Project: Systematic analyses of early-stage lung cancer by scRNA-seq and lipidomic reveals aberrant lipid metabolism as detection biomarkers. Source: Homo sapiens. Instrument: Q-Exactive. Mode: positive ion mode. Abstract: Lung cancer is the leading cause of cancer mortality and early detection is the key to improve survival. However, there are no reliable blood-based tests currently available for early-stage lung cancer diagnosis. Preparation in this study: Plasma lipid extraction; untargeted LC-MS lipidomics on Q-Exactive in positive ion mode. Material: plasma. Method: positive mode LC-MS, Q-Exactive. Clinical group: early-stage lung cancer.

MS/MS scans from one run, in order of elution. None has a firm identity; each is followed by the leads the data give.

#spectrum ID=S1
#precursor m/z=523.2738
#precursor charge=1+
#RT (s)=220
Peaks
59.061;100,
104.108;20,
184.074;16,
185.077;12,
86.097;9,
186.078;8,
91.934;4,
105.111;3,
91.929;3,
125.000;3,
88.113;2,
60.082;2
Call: By mass alone: 104.108 C5H14NO+, 86.097 C5H12N+, 59.061 C2H7N2+. Possible markers: 104.108 (choline). No formula scored well. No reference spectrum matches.

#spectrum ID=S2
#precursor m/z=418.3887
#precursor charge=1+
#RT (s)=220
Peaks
418.390;100 "C24H52NO4+ precursor",
312.326;26 "C20H42NO+ (loss of C4H10O3)",
356.352;26 "C22H46NO2+ (loss of C2H6O2)",
59.061;14,
70.066;9 "C4H8N+",
88.076;7 "C4H10NO+",
146.118;6 "C7H16NO2+",
132.102;5 "C6H14NO2+",
102.092;5 "C5H12NO+",
357.356;3,
313.330;3,
400.378;2 "C24H50NO3+ (loss of H2O)",
57.071;2 "C4H9+",
71.086;2 "C5H11+",
268.300;1 "C18H38N+ (loss of C6H14O4)",
84.082;1 "C5H10N+",
85.102;1 "C6H13+",
294.317;1,
86.097;1,
72.082;1
Call: [M+H]+ of C24H51NO4; probably CCCCCCCCCCCCCCCCN(CCOCCO)CCOCCO or a near isomer. (p = 0.75).
Ranked candidates for C24H51NO4 [M+H]+: CCCCCCCCCCCCCCCCN(CCOCCO)CCOCCO (0.75); other (0.25)

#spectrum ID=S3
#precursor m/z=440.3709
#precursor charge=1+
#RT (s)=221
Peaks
440.372;100 "C24H51NNaO4+ precursor",
88.113;18 "C5H14N+",
147.065;4 "C6H11O4+",
71.086;3 "C5H11+",
57.071;2 "C4H9+",
59.061;2,
87.045;2 "C4H7O2+",
101.060;1 "C5H9O2+",
111.044;1 "C6H7O2+",
91.932;1,
356.015;1,
102.128;1 "C6H16N+",
85.102;1 "C6H13+",
419.406;1,
84.042;1 "C2H7NNaO+"
Call: [M+Na]+ of C24H51NO4; probably CCCCCCCCCCCCCCCCN(CCOCCO)CCOCCO or a near isomer. This ion alone may not settle the call. (p = 0.70)

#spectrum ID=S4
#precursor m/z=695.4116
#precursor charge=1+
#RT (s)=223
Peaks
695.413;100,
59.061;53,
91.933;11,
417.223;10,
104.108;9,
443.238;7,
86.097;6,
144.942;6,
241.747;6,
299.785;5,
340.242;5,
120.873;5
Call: By mass alone: 104.108 C5H14NO+, 86.097 C5H12N+, 59.061 C2H7N2+. Possible markers: 104.108 (choline). No formula scored well. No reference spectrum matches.

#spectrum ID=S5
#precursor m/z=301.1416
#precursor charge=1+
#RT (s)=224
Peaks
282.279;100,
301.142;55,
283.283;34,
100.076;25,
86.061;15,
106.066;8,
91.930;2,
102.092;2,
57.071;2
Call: By mass alone: 106.066 C7H8N+, 86.061 C4H8NO+. No formula scored well. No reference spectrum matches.

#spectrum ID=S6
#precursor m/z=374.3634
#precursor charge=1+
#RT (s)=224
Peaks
374.363;100 "C22H48NO3+ precursor",
312.326;36 "C20H42NO+ (loss of C2H6O2)",
88.076;15 "C4H10NO+",
102.092;9 "C5H12NO+",
70.066;7 "C4H8N+",
313.330;5,
71.086;3 "C5H11+",
356.352;3 "C22H46NO2+ (loss of H2O)",
57.071;3 "C4H9+",
91.931;2
Call: Tentatively 2-[hexadecyl-[2-(2-hydroxyethoxy)ethyl]amino]ethanol, CCCCCCCCCCCCCCCCN(CCO)CCOCCO or a related isomer (C22H47NO3, [M+H]+). (p = 0.62).
Ranked candidates for C22H47NO3 [M+H]+: 2-[hexadecyl-[2-(2-hydroxyethoxy)ethyl]amino]ethanol, CCCCCCCCCCCCCCCCN(CCO)CCOCCO (0.62); other (0.38)

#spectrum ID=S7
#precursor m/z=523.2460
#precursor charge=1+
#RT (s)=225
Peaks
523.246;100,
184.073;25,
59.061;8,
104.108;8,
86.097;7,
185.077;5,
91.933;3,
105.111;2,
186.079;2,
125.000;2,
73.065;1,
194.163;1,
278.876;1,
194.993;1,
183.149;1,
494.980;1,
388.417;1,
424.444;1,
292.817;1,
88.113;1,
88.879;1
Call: By mass alone: 104.108 C5H14NO+, 86.097 C5H12N+, 59.061 C2H7N2+. Possible markers: 104.108 (choline). No formula scored well. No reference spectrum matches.

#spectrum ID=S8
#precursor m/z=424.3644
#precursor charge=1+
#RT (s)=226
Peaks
88.113;100,
85.029;19 "C4H5O2+",
59.061;4,
89.116;3,
383.206;2
Call: Tentative composition C22H50NO6+. A better scan would help confirm this. (p = 0.80)

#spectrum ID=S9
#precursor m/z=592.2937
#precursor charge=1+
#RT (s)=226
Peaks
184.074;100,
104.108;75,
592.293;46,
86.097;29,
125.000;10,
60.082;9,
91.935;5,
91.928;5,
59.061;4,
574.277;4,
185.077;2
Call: By mass alone: 104.108 C5H14NO+, 86.097 C5H12N+, 60.082 C3H10N+. Possible markers: 104.108 (choline). No formula scored well. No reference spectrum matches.

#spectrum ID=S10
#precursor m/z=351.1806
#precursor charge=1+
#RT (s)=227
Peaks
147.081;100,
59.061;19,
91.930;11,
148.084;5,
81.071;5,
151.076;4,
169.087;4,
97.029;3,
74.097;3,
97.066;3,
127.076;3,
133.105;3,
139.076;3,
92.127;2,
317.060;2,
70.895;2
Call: By mass alone: 59.061 C2H7N2+. Formula candidates: C20H23N4O2+ (69% of fragment height). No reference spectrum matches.

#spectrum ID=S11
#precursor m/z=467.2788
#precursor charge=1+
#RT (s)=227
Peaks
133.101;100 "C10H13+",
91.055;19 "C7H7+",
147.080;10 "C10H11O+",
134.105;5,
105.070;5 "C8H9+",
149.097;4,
73.029;2
Call: Tentative composition C29H39O5+. (p = 0.54).
Ranked candidates for C29H40O6 [M+H-H2O]+: CCCc1ccc(C2OC(C(O)CO)C3OC(c4ccc(CCC)cc4)OC(CCC)C3O2)cc1 (0.23); other (0.77)

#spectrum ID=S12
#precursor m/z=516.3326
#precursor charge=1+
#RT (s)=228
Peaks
133.101;100 "C10H13+",
149.096;32 "C10H13O+",
189.112;19 "C9H17O4+",
57.071;19 "C4H9+",
171.102;16 "C9H15O3+",
485.291;15 "C29H41O6+ (loss of CH5N)",
71.086;15 "C5H11+",
85.066;15 "C5H9O+",
85.102;13 "C6H13+",
91.055;13 "C7H7+",
89.060;12,
499.365;12,
121.065;12 "C8H9O+",
153.091;10 "C9H13O2+",
337.202;10 "C19H29O5+ (loss of C11H17NO)",
111.081;9 "C7H11O+",
200.202;8 "C12H26NO+",
127.076;8 "C7H11O2+",
102.128;8,
355.285;8 "C21H39O4+ (loss of C9H7NO2)",
359.206;8,
91.934;7
Call: Tentative composition C30H46NO6+. (p = 0.52).
Ranked candidates for C30H42O6 [M+NH4]+: CCCCc1ccc(C2OC(CCC)C3OC(c4ccc(CCC)cc4)OC(C(O)CO)C3O2)cc1 (in silico) (0.07); CCCCc1ccc(C2OC(C(O)CO)C3OC(c4ccc(CCC)cc4)OC(CCC)C3O2)cc1 (in silico) (0.04); other (0.89)

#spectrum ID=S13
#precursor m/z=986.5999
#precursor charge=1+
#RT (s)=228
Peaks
133.101;100 "C10H13+",
485.290;46,
149.096;26 "C10H13O+",
189.112;15 "C9H17O4+",
171.102;14 "C9H15O3+",
91.055;14 "C7H7+ benzyl/tropylium",
337.203;10 "C19H29O5+",
85.066;10 "C5H9O+",
111.081;8 "C7H11O+",
486.293;8,
91.934;7,
134.105;6,
91.928;5,
153.091;3,
79.055;3,
127.076;3,
109.065;3,
105.070;2,
81.071;2,
351.180;2,
69.034;2,
85.029;2
Call: Likely CCCc1ccc(C2OC(C(O)CO)C3OC(c4ccc(CCC)cc4)OC(CCC)C3O2)cc1 (C29H40O6, [2M+NH4]+). Class: Benzene and substituted derivatives. This ion alone may not settle the call. (p = 0.75)

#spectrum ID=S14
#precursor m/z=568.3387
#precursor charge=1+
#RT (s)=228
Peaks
507.273;100,
508.276;67,
104.108;55 "C5H14NO+",
568.338;35 "C30H51NO7P+ precursor",
59.061;35,
184.074;33 "C5H15NO4P+",
509.271;21 "C27H42O7P+ (loss of C3H9N)",
86.097;14 "C5H12N+",
84.912;13,
83.061;7,
203.059;7,
84.056;6,
185.049;5,
91.930;5,
73.029;4 "C3H5O2+",
133.102;4 "C10H13+",
85.077;4,
146.982;3,
200.090;3,
60.082;3
Call: A weak lead: LPC 22:6, C30H50NO7P, [M+H]+. (p = 0.61)

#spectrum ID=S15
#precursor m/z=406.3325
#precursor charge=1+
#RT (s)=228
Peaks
406.332;100 "C25H44NO3+ precursor",
256.264;98 "C16H34NO+ (loss of C9H10O2)",
177.091;97 "C11H13O2+",
133.066;50 "C9H9O+",
91.930;24,
88.076;13 "C4H10NO+",
59.061;13,
257.268;11,
70.066;9 "C4H8N+",
124.954;6,
93.986;6,
89.061;6,
129.018;5,
94.923;5
Call: Tentative composition C25H44NO3+. This ion alone may not settle the call. (p = 0.75)
